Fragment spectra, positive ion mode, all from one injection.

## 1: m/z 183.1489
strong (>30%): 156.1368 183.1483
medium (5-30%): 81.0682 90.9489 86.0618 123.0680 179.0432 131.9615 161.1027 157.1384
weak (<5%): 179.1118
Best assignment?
Ion formula C10H19N2O+; adduct and structure open. A better scan would help confirm this. It comes off at 2.8 min.

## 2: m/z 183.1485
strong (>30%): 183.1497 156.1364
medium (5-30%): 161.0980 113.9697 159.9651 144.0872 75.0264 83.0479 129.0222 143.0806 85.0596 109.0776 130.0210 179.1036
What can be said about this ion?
Ion formula C10H19N2O+; adduct and structure open. A better scan would help confirm this. It comes off at 2.8 min.

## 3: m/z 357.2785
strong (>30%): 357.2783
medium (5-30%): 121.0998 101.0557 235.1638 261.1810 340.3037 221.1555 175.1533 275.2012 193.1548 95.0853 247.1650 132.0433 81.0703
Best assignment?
Best ion formula, uncertain: C24H37O2+. It comes off at 4.2 min.

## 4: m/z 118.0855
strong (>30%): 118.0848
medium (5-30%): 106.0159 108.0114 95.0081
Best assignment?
Best ion formula, uncertain: C5H12NO2+. A better scan would help confirm this. It comes off at 4.9 min.

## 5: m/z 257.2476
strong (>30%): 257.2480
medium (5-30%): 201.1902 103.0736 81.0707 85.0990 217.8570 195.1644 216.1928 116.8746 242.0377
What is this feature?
Ion C16H33O2+, likely [M+H]+ of C16H32O2; structure open. It comes off at 6.8 min.

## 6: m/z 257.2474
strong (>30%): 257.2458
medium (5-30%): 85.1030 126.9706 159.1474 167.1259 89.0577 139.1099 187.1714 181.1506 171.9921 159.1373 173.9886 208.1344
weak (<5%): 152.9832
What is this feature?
Ion C16H33O2+, likely [M+H]+ of C16H32O2; structure open. It comes off at 6.8 min.

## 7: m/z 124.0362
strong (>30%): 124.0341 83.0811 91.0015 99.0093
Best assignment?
Best ion formula, uncertain: C4H7NNaO2+. A better scan would help confirm this. It comes off at 7.0 min.

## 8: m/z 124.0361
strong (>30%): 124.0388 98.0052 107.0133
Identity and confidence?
Best ion formula, uncertain: C4H7NNaO2+. A better scan would help confirm this. It comes off at 7.1 min.

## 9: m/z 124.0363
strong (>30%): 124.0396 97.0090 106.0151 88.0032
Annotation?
Best ion formula, uncertain: C4H7NNaO2+. A better scan would help confirm this. It comes off at 7.1 min.

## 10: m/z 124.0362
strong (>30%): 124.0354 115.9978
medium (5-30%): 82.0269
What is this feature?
Best ion formula, uncertain: C4H7NNaO2+. A better scan would help confirm this. It comes off at 7.3 min.

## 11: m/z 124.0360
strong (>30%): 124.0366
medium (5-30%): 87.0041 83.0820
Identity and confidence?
Best ion formula, uncertain: C4H7NNaO2+. A better scan would help confirm this. It comes off at 7.3 min.

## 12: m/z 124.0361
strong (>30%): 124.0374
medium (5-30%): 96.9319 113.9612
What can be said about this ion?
Best ion formula, uncertain: C4H7NNaO2+. A better scan would help confirm this. It comes off at 7.4 min.

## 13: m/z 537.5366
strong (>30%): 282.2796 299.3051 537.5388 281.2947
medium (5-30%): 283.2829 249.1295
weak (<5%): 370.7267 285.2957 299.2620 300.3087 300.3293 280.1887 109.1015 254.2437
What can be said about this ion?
Tentatively N-[2-(hexadecanoylamino)ethyl]hexadecanamide, CCCCCCCCCCCCCCCC(=O)NCCNC(=O)CCCCCCCCCCCCCCC or a related isomer (C34H68N2O2, [M+H]+). Class: Fatty Acyls. A better scan would help confirm this. (p = 0.63). It comes off at 7.5 min.
Fragment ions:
  281.2947 C18H37N2+
  282.2796 C18H36NO+
  299.3051 C18H39N2O+
  537.5388 precursor
Candidates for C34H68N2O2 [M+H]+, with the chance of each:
  N-[2-(hexadecanoylamino)ethyl]hexadecanamide, CCCCCCCCCCCCCCCC(=O)NCCNC(=O)CCCCCCCCCCCCCCC: 63%
  something else: 37%

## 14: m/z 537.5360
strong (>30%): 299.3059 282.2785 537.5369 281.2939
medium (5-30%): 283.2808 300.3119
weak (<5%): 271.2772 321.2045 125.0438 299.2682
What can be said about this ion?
Tentatively N-[2-(hexadecanoylamino)ethyl]hexadecanamide, CCCCCCCCCCCCCCCC(=O)NCCNC(=O)CCCCCCCCCCCCCCC or a related isomer (C34H68N2O2, [M+H]+). Class: Fatty Acyls. (p = 0.65). It comes off at 7.5 min.
Fragment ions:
  281.2939 C18H37N2+
  282.2785 C18H36NO+
  299.3059 C18H39N2O+
  537.5369 precursor
Candidates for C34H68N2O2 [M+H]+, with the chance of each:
  N-[2-(hexadecanoylamino)ethyl]hexadecanamide, CCCCCCCCCCCCCCCC(=O)NCCNC(=O)CCCCCCCCCCCCCCC: 65%
  something else: 35%

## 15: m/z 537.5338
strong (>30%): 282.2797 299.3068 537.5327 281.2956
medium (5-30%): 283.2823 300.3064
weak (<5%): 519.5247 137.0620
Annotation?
Tentatively N-[2-(hexadecanoylamino)ethyl]hexadecanamide, CCCCCCCCCCCCCCCC(=O)NCCNC(=O)CCCCCCCCCCCCCCC or a related isomer (C34H68N2O2, [M+H]+). (p = 0.66). It comes off at 7.5 min.
Fragment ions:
  281.2956 C18H37N2+
  282.2797 C18H36NO+
  299.3068 C18H39N2O+
  519.5247 C34H67N2O+ (H2O lost)
  537.5327 precursor
Candidates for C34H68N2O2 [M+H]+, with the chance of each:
  N-[2-(hexadecanoylamino)ethyl]hexadecanamide, CCCCCCCCCCCCCCCC(=O)NCCNC(=O)CCCCCCCCCCCCCCC: 66%
  something else: 34%

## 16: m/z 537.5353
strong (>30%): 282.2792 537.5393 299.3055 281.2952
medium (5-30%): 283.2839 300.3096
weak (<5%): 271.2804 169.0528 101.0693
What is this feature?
Tentative formulas, best first: C34H69N2O2+ (49% of fragment height). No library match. It comes off at 7.5 min.

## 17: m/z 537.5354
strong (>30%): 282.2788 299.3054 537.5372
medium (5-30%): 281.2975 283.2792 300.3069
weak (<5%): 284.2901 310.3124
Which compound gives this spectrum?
Tentatively N-[2-(hexadecanoylamino)ethyl]hexadecanamide, CCCCCCCCCCCCCCCC(=O)NCCNC(=O)CCCCCCCCCCCCCCC or a related isomer (C34H68N2O2, [M+H]+). A better scan would help confirm this. (p = 0.63). It comes off at 7.5 min.
Fragment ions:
  282.2788 C18H36NO+
  299.3054 C18H39N2O+
  537.5372 precursor
Candidates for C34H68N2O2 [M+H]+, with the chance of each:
  N-[2-(hexadecanoylamino)ethyl]hexadecanamide, CCCCCCCCCCCCCCCC(=O)NCCNC(=O)CCCCCCCCCCCCCCC: 63%
  something else: 37%

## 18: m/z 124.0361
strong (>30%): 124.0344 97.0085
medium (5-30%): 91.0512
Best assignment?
Best ion formula, uncertain: C4H7NNaO2+. A better scan would help confirm this. It comes off at 7.5 min.

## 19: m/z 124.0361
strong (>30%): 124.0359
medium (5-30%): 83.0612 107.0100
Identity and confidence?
Best ion formula, uncertain: C4H7NNaO2+. A better scan would help confirm this. It comes off at 7.6 min.

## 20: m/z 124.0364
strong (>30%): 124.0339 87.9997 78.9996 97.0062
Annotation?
Best ion formula, uncertain: C4H7NNaO2+. A better scan would help confirm this. It comes off at 7.6 min.

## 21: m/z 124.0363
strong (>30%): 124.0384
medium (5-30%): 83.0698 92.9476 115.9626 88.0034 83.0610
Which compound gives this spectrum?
Best ion formula, uncertain: C4H7NNaO2+. A better scan would help confirm this. It comes off at 7.6 min.

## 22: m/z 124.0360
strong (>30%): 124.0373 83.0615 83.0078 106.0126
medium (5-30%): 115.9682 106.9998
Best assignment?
Best ion formula, uncertain: C4H7NNaO2+. A better scan would help confirm this. It comes off at 7.6 min.

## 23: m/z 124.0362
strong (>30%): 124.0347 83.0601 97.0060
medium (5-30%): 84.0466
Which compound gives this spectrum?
Best ion formula, uncertain: C4H7NNaO2+. A better scan would help confirm this. It comes off at 7.6 min.

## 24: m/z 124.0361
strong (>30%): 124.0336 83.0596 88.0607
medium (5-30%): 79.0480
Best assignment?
Best ion formula, uncertain: C4H7NNaO2+. A better scan would help confirm this. It comes off at 7.6 min.

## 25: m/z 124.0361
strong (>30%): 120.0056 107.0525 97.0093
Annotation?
Best ion formula, uncertain: C4H7NNaO2+. A better scan would help confirm this. It comes off at 7.8 min.

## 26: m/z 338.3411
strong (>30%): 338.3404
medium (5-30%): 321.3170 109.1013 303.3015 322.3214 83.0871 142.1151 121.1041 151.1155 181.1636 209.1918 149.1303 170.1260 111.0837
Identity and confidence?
A weak lead: FA 22:1 amide, C22H43NO, [M+H]+. It comes off at 7.8 min.

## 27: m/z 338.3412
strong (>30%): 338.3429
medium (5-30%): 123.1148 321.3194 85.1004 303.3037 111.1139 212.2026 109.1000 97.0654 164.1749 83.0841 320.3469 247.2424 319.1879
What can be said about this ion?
Best ion formula, uncertain: C22H44NO+. It comes off at 7.8 min.

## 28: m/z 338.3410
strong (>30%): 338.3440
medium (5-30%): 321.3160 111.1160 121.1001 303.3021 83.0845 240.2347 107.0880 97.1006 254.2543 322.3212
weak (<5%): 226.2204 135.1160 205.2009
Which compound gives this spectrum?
Likely the lipid FA 22:1 amide (C22H43NO, [M+H]+). It comes off at 7.8 min.

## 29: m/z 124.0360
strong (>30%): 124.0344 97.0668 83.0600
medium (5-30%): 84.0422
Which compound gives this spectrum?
Best ion formula, uncertain: C4H7NNaO2+. A better scan would help confirm this. It comes off at 7.9 min.

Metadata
Sample metadata: blank or medium control
